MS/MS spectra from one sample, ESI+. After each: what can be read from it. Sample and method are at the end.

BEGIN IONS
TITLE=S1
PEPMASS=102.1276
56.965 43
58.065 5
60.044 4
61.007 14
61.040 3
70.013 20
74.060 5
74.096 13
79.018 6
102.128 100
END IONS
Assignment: Ion formula C6H16N+; adduct and structure open. Retention 8.6 min.

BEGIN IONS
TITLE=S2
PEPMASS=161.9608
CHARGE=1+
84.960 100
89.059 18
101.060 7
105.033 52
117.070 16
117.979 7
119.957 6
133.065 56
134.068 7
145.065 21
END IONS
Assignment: No confident match or formula. Retention 8.6 min.

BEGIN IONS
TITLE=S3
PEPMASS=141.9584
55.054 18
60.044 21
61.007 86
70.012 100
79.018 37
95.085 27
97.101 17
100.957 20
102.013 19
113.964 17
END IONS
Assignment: Probably not a sample metabolite as such: iron adduct ion, FeC3H4NO2+. A better scan would help confirm this. (p = 0.95). Retention 8.6 min.

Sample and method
Organisms in the study include: Aspergillaceae sp., Meruliaceae sp.
Mass spectrometer: Q Exactive Plus
Method: reverse phase LC-MS/MS, Q Exactive Plus
Material: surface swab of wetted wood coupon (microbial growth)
Extract: ethanol swab extract
Title: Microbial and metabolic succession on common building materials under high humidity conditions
Tags: metabolomics, built environment, wood
